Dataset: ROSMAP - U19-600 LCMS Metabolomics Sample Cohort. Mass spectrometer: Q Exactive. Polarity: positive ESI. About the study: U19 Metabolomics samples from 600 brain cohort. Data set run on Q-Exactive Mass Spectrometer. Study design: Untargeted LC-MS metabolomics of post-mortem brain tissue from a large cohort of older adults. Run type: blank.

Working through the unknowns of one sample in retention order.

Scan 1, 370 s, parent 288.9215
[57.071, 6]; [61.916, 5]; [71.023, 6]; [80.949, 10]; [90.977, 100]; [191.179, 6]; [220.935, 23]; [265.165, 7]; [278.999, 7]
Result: Reads as inorganic or metal-containing ion. Estimated probability 0.80.

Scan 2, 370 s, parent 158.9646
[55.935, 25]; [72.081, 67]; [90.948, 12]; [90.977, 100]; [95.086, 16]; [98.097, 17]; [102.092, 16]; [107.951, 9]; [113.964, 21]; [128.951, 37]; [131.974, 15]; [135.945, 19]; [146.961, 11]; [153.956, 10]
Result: Reads as inorganic or metal-containing ion. This scan alone may not settle the call. Estimated probability 0.76.

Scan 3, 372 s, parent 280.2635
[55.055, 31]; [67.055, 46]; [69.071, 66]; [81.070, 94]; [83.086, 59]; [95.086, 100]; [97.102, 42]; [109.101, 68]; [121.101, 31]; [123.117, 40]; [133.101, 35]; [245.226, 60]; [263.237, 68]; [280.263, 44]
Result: Tentatively the lipid FA 18:2 amide (C18H33NO, [M+H]+). Estimated probability 0.66.
Peaks: 55.055 C4H7+; 67.055 C5H7+; 69.071 C5H9+; 81.070 C6H9+ loss of C12H25NO; 83.086 C6H11+ loss of C12H23NO; 95.086 C7H11+ loss of C11H23NO; 97.102 C7H13+ loss of C11H21NO; 109.101 C8H13+ loss of C10H21NO; 121.101 C9H13+ loss of C9H21NO; 123.117 C9H15+ loss of C9H19NO; 133.101 C10H13+ loss of C8H21NO; 245.226 C18H29+ loss of H2O + NH3; 263.237 C18H31O+ loss of NH3; 280.263 precursor

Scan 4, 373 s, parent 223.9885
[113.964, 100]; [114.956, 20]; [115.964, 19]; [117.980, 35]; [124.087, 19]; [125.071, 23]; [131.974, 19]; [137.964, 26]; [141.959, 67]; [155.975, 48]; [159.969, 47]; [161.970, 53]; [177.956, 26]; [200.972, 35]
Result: Reads as inorganic or metal-containing ion. Estimated probability 0.80.

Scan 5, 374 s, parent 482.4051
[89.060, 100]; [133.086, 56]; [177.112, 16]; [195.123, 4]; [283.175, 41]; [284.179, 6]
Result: C25H56NO7+; most likely C25H52O7 as [M+NH4]+. No structure assigned. Class: Organooxygen compounds. Estimated probability 0.88.
Chance of each structure for C25H52O7 [M+NH4]+: CCCCCCCCCCCCCOCCOCCOCCOCCOCCOCCO: 0.27; CCCCCCCCCCCC(C)OCCOCCOCCOCCOCCOCCO (in silico): 0.08; not listed: 0.65
Peaks: 195.123 C8H19O5+

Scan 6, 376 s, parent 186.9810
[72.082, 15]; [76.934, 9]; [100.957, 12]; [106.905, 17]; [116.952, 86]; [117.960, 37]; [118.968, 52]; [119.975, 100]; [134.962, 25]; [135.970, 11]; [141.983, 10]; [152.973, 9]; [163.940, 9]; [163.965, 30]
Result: Reads as inorganic or metal-containing ion. Estimated probability 0.80.

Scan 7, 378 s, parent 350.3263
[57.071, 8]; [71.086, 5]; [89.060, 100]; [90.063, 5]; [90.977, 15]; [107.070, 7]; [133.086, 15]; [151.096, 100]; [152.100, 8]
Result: Tentatively 2-[2-(2-tridecoxyethoxy)ethoxy]ethanol, CCCCCCCCCCCCCOCCOCCOCCO or a related isomer (C19H40O4, [M+NH4]+). Class: Organooxygen compounds. Estimated probability 0.50.
Chance of each structure for C19H40O4 [M+NH4]+: 2-[2-(2-tridecoxyethoxy)ethoxy]ethanol, CCCCCCCCCCCCCOCCOCCOCCO: 0.50; 2-[2-(2-tridecan-2-yloxyethoxy)ethoxy]ethanol, CCCCCCCCCCCC(C)OCCOCCOCCO: 0.09; not listed: 0.41
Peaks: 57.071 C4H9+; 71.086 C5H11+; 107.070 C4H11O3+; 151.096 C6H15O4+ loss of C13H29N

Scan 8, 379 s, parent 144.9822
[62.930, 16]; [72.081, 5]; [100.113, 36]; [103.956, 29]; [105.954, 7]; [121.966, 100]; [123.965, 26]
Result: Reads as inorganic or metal-containing ion. Estimated probability 0.80.

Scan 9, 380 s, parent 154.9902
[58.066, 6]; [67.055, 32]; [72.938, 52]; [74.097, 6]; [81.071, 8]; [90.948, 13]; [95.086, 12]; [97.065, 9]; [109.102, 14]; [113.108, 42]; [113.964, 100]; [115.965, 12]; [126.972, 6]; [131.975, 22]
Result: Reads as iron adduct ion (FeC4H7N2O+). Estimated probability 0.94.

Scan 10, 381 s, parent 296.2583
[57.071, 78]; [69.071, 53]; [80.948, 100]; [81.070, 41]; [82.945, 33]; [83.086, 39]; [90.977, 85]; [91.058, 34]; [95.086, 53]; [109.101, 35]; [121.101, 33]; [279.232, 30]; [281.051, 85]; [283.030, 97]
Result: Ion formula probably C18H34NO2+.

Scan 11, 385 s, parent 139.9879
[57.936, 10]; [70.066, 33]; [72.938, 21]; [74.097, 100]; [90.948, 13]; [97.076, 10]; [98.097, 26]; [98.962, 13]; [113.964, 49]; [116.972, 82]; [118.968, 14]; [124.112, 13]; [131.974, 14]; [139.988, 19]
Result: Reads as inorganic or metal-containing ion. This scan alone may not settle the call. Estimated probability 0.78.

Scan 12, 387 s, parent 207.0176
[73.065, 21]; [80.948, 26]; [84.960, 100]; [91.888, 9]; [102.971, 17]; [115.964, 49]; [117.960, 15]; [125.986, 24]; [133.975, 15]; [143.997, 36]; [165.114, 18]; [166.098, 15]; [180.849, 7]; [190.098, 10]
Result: Reads as inorganic or metal-containing ion. Estimated probability 0.80.

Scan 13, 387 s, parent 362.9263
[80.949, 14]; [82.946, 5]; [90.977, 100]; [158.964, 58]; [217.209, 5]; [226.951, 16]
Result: Reads as salt cluster ion (C5H5O10Na6+). Estimated probability 0.94.

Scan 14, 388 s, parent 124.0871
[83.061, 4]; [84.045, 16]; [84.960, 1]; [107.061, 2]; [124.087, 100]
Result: Ion formula probably C6H10N3+.

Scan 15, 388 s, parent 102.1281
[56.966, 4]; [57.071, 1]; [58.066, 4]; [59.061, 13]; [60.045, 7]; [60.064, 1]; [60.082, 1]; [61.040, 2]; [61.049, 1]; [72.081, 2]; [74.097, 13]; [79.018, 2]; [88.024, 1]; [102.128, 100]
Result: Likely Triethylamine, CCN(CC)CC (C6H15N, [M+H]+).

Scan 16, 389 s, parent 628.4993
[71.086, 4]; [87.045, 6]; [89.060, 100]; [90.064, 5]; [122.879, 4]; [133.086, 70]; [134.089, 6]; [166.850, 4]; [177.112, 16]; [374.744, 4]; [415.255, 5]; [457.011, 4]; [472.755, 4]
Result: Tentatively CCCCCCCCCCCCCCOCCOCCOCCOCCOCCOCCOCCOCCOCCO or a related isomer (C32H66O10, [M+NH4]+). Class: Organooxygen compounds. Estimated probability 0.65.
Chance of each structure for C32H66O10 [M+NH4]+: CCCCCCCCCCCCCCOCCOCCOCCOCCOCCOCCOCCOCCOCCO: 0.65; not listed: 0.35
Peaks: 71.086 C5H11+; 87.045 C4H7O2+; 89.060 C4H9O2+; 133.086 C6H13O3+; 177.112 C8H17O4+; 415.255 C18H39O10+

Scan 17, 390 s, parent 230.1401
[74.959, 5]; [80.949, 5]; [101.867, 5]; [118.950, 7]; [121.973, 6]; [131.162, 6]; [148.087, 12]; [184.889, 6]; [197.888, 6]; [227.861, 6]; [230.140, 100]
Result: Ion formula probably C12H16N5+. This scan alone may not settle the call.

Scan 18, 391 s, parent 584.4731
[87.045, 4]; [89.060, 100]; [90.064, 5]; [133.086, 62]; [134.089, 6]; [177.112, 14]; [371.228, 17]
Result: Tentatively CCCCCCCCCCCCCCOCCOCCOCCOCCOCCOCCOCCOCCO or a related isomer (C30H62O9, [M+NH4]+). Class: Organooxygen compounds. Estimated probability 0.60.
Chance of each structure for C30H62O9 [M+NH4]+: CCCCCCCCCCCCCCOCCOCCOCCOCCOCCOCCOCCOCCO: 0.60; not listed: 0.40
Peaks: 87.045 C4H7O2+; 89.060 C4H9O2+; 133.086 C6H13O3+; 177.112 C8H17O4+; 371.228 C16H35O9+

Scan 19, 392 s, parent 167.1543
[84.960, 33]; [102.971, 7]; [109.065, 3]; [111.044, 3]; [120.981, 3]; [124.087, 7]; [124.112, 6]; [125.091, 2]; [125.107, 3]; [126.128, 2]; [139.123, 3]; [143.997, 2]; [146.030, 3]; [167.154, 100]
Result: Reads as inorganic or metal-containing ion. This scan alone may not settle the call. Estimated probability 0.78.

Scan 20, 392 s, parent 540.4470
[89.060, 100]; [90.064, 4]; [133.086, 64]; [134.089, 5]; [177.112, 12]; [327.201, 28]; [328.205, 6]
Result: Tentatively CCCCCCCCCCCCCCOCCOCCOCCOCCOCCOCCOCCO or a related isomer (C28H58O8, [M+NH4]+). Class: Organooxygen compounds. Estimated probability 0.60.
Chance of each structure for C28H58O8 [M+NH4]+: CCCCCCCCCCCCCCOCCOCCOCCOCCOCCOCCOCCO: 0.60; not listed: 0.40
Peaks: 327.201 C14H31O8+

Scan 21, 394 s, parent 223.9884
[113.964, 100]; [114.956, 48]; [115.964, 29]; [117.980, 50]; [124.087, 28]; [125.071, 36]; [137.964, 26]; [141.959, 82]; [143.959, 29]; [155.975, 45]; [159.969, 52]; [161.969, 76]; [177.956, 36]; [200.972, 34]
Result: Reads as inorganic or metal-containing ion. Estimated probability 0.80.

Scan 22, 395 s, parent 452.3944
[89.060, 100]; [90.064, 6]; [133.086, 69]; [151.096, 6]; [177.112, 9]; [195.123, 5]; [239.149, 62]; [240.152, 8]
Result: Likely CCCCCCCCCCCCCCOCCOCCOCCOCCOCCO or a close isomer (C24H50O6, [M+NH4]+). Class: Organooxygen compounds. Estimated probability 0.74.
Chance of each structure for C24H50O6 [M+NH4]+: CCCCCCCCCCCCCCOCCOCCOCCOCCOCCO: 0.74; not listed: 0.26
Peaks: 151.096 C6H15O4+; 195.123 C8H19O5+; 239.149 C10H23O6+

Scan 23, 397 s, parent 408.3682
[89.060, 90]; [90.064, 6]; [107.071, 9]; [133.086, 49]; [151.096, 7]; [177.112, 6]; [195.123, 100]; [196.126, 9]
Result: Tentatively 2-[2-[2-(2-tetradecoxyethoxy)ethoxy]ethoxy]ethanol, CCCCCCCCCCCCCCOCCOCCOCCOCCO or a related isomer (C22H46O5, [M+NH4]+). Class: Organooxygen compounds. Estimated probability 0.64.
Chance of each structure for C22H46O5 [M+NH4]+: 2-[2-[2-(2-tetradecoxyethoxy)ethoxy]ethoxy]ethanol, CCCCCCCCCCCCCCOCCOCCOCCOCCO: 0.64; not listed: 0.36
Peaks: 107.071 C4H11O3+; 151.096 C6H15O4+; 195.123 C8H19O5+

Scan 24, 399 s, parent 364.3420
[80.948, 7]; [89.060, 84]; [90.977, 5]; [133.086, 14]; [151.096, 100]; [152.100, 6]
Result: Tentatively 2-[2-(2-tetradecoxyethoxy)ethoxy]ethanol, CCCCCCCCCCCCCCOCCOCCOCCO or a related isomer (C20H42O4, [M+NH4]+). Class: Organooxygen compounds. Estimated probability 0.52.
Chance of each structure for C20H42O4 [M+NH4]+: 2-[2-(2-tetradecoxyethoxy)ethoxy]ethanol, CCCCCCCCCCCCCCOCCOCCOCCO: 0.52; 2-[2-(2-tetradecan-2-yloxyethoxy)ethoxy]ethanol, CCCCCCCCCCCCC(C)OCCOCCOCCO: 0.05; not listed: 0.43
Peaks: 151.096 C6H15O4+

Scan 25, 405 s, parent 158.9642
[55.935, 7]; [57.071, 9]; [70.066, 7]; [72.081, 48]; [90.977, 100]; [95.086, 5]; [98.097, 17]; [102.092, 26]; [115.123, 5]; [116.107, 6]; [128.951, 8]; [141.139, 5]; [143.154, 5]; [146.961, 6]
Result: Reads as inorganic or metal-containing ion. This scan alone may not settle the call. Estimated probability 0.78.

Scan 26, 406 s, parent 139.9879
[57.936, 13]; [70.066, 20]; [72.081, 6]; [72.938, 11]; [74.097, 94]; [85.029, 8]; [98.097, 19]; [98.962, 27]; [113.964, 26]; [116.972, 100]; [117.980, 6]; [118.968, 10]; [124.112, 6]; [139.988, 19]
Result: Reads as inorganic or metal-containing ion. Estimated probability 0.80.

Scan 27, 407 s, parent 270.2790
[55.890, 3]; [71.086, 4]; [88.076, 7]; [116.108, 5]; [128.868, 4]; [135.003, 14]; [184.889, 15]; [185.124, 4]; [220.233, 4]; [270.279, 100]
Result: The ion is C17H36NO+. This scan alone may not settle the call.

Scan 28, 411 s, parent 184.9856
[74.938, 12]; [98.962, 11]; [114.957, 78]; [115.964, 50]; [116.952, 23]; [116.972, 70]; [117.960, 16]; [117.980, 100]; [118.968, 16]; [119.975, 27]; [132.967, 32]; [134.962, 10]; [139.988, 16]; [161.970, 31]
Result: Reads as inorganic or metal-containing ion. This scan alone may not settle the call. Estimated probability 0.78.

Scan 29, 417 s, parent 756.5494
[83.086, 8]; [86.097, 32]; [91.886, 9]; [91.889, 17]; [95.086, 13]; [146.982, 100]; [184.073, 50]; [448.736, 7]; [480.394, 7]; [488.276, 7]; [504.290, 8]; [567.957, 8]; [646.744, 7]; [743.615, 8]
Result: Tentatively the lipid PC 32:0 (C40H80NO8P, [M+Na]+). Estimated probability 0.56.
Peaks: 83.086 C6H11+; 86.097 C5H12N+; 95.086 C7H11+; 146.982 C2H5NaO4P+; 488.276 C22H44NNaO7P+
